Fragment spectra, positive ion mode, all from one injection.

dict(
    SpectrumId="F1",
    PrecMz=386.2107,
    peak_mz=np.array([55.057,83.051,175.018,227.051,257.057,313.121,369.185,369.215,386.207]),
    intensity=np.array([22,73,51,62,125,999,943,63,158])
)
Ion formula probably C19H33NO5P+. Observed at 0.9 min.
Peak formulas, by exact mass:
- 257.057: C11H14O5P+
- 313.121: C15H22O5P+ (C4H11N lost)
- 369.185: C19H30O5P+ (NH3 lost)
- 386.207: precursor

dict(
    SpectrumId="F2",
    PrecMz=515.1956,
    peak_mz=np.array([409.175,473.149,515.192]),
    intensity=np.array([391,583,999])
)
C22H38NaO8P2+; most likely C22H38O8P2 as [M+Na]+. No structure assigned. Another ion of the same compound would help confirm this. Observed at 0.9 min.
Peak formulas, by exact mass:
- 473.149: C19H32NaO8P2+ (C3H6 lost)
- 515.192: precursor

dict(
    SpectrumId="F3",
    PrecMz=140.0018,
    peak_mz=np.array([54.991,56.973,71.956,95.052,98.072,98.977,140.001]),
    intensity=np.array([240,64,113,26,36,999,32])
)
Likely inorganic or metal-containing ion. Observed at 0.9 min.

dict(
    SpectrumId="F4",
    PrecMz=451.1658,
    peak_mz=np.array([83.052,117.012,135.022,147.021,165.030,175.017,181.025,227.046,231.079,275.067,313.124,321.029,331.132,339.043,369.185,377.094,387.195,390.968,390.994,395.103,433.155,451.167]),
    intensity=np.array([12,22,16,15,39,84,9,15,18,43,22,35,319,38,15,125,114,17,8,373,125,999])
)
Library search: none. Formula: undetermined. Losses from the precursor: H2O to 433.155, C4H8 to 395.103. Observed at 0.9 min.

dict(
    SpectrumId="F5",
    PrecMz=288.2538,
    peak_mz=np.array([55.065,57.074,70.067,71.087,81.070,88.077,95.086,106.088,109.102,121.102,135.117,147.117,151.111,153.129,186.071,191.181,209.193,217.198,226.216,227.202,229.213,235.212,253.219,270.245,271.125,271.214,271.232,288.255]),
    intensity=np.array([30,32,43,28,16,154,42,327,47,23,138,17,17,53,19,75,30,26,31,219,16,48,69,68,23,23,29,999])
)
[M+H]+ of C16H33NO3; probably Lauryl diethanolamide, CCCCCCCCCCCC(=O)N(CCO)CCO or a near isomer. Observed at 0.9 min.
Possible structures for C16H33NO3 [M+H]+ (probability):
- 87% Lauryl diethanolamide, CCCCCCCCCCCC(=O)N(CCO)CCO
- 13% none of these
Peak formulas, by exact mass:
- 81.070: C6H9+
- 88.077: C4H10NO+
- 95.086: C7H11+
- 109.102: C8H13+
- 121.102: C9H13+
- 135.117: C10H15+
- 147.117: C11H15+
- 151.111: C10H15O+
- 191.181: C14H23+ (C2H11NO3 lost)
- 226.216: C14H28NO+ (C2H6O2 lost)
- 227.202: C14H27O2+ (C2H7NO lost)
- 270.245: C16H32NO2+ (H2O lost)
- 288.255: precursor

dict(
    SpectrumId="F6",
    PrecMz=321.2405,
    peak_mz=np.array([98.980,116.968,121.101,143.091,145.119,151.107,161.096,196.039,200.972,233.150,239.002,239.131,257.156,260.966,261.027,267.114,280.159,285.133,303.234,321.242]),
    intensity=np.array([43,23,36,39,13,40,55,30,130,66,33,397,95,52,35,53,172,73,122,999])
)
Ion formula probably C18H34NaO3+. Another ion of the same compound would help confirm this. Observed at 0.9 min.

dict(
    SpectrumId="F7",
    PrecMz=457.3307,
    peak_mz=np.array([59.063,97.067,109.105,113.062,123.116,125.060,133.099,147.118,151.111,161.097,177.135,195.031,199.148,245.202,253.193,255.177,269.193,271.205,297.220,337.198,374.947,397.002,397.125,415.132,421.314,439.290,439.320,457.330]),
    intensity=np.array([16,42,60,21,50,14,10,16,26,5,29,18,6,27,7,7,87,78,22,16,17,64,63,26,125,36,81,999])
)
Ion formula C29H45O4+; adduct and structure open. This scan alone may not settle the call. Observed at 0.9 min.

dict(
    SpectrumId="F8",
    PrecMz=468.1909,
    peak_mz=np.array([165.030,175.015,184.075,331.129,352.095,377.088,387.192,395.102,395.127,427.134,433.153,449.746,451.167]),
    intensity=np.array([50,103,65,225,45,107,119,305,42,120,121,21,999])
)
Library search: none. Candidate ion formulas, none certain: C21H31N3O7P+ (score 0.28, explains 79%). Losses from the precursor: H2O + NH3 to 433.153. Observed at 0.9 min.

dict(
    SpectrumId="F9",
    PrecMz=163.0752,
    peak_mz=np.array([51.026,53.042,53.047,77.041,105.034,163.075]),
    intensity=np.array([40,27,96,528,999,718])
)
C10H11O2+; most likely C10H10O2 as [M+H]+. No structure assigned. This scan alone may not settle the call. Observed at 1.0 min.
Possible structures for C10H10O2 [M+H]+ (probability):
- 17% 1-(7-methoxycyclohepta-1,3,4,6-tetraen-1-yl)ethanone, COC1=CC=C=CC=C1C(C)=O
- 12% [6-(2-methoxyethenyl)cyclohexa-2,4-dien-1-ylidene]methanone, COC=CC1C=CC=CC1=C=O
- 12% Benzoylacetone, CC(=O)CC(=O)c1ccccc1
- 4% Allyl benzoate, C=CCOC(=O)c1ccccc1
- 55% none of these
Peak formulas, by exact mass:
- 105.034: C7H5O+ (C3H6O lost)
- 163.075: precursor

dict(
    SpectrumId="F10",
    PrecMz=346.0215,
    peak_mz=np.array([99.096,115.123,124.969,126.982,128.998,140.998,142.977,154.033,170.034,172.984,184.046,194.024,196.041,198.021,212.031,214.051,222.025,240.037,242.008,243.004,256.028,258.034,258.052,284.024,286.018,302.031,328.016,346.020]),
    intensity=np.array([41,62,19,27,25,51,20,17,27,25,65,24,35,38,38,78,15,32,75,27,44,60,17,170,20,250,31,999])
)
Likely metal adduct ion. Observed at 1.0 min.

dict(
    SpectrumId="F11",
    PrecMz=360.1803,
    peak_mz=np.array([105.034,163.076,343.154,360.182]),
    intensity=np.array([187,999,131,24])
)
Tentatively Di(propylene glycol) dibenzoate, CC(COCC(C)OC(=O)c1ccccc1)OC(=O)c1ccccc1 or a related isomer (C20H22O5, [M+NH4]+). Observed at 1.0 min.
Possible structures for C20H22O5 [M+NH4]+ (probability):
- 40% Di(propylene glycol) dibenzoate, CC(COCC(C)OC(=O)c1ccccc1)OC(=O)c1ccccc1
- 8% 3-(3-benzoyloxypropoxy)propyl benzoate, O=C(OCCCOCCCOC(=O)c1ccccc1)c1ccccc1
- 4% 2-(2-benzoyloxypropoxy)propyl benzoate, CC(COC(=O)c1ccccc1)OCC(C)OC(=O)c1ccccc1
- 3% 2-(1-benzoyloxypropan-2-yloxy)propyl benzoate, CC(COC(=O)c1ccccc1)OC(C)COC(=O)c1ccccc1
- 45% none of these
Peak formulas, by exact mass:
- 105.034: C7H5O+
- 163.076: C10H11O2+
- 343.154: C20H23O5+ (NH3 lost)
- 360.182: precursor

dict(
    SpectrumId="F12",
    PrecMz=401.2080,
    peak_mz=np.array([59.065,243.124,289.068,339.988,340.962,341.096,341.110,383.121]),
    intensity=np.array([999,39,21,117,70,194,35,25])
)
Ion formula probably C22H29N2O5+. Another ion of the same compound would help confirm this. Observed at 1.0 min.

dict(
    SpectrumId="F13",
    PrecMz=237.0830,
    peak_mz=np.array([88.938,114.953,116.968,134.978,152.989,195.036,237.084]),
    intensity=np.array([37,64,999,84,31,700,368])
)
Reads as calcium adduct ion (CaC8H21O3S+). Observed at 1.0 min.

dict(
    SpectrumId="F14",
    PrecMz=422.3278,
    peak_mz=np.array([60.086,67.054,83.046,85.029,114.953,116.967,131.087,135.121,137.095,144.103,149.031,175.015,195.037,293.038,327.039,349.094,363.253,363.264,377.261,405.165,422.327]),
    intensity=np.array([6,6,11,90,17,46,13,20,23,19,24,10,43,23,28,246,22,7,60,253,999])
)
Ion formula probably C25H44NO4+. This spectrum alone may not be enough to confirm it. Observed at 1.0 min.

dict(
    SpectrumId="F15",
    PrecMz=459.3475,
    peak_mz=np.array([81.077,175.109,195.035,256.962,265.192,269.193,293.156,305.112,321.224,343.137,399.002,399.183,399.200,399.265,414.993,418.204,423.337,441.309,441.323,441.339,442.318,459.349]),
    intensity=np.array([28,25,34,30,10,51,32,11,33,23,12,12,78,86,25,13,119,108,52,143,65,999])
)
Ion formula probably C29H47O4+. This scan alone may not settle the call. Observed at 1.0 min.

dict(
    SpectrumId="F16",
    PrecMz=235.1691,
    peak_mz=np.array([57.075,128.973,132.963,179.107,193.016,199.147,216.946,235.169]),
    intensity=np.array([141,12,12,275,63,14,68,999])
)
[M+H]+ of C15H22O2; best candidate, uncertain: 3,5-Ditert-butyl-4-hydroxybenzaldehyde, CC(C)(C)c1cc(C=O)cc(C(C)(C)C)c1O. Observed at 1.0 min.
Possible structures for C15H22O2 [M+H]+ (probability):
- 55% 3,5-Ditert-butyl-4-hydroxybenzaldehyde, CC(C)(C)c1cc(C=O)cc(C(C)(C)C)c1O
- 45% none of these
Peak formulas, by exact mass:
- 179.107: C11H15O2+ (C4H8 lost)
- 199.147: C15H19+ (2 H2O lost)
- 235.169: precursor

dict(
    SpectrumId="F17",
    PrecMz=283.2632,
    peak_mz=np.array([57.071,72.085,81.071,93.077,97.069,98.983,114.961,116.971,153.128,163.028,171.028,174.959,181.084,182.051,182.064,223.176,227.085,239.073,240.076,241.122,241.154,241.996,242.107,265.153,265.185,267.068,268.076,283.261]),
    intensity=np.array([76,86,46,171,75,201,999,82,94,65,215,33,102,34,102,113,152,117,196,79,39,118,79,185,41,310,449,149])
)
Ion formula probably C18H35O2+. This scan alone may not settle the call. Observed at 1.0 min.

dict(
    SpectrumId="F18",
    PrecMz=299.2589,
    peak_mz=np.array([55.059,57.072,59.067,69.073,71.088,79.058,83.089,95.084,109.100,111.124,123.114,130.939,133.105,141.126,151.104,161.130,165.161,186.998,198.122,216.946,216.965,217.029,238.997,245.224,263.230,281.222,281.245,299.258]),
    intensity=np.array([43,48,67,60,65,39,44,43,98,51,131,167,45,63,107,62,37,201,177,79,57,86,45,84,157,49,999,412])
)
C18H35O3+; most likely C18H34O3 as [M+H]+. No structure assigned. Observed at 1.0 min.

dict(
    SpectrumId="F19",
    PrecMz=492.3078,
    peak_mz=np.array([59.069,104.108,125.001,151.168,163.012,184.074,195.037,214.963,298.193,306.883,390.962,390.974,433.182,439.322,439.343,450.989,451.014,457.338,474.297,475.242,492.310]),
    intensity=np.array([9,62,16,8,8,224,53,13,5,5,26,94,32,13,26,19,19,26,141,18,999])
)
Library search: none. Formula: undetermined. Losses from the precursor: H2O to 474.297. Low-mass fragments fit 104.108 C5H14NO+. Observed at 1.1 min.

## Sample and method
Sample origin: Rattus norvegicus
Material: plasma
Method: QTOF positive mode
Study: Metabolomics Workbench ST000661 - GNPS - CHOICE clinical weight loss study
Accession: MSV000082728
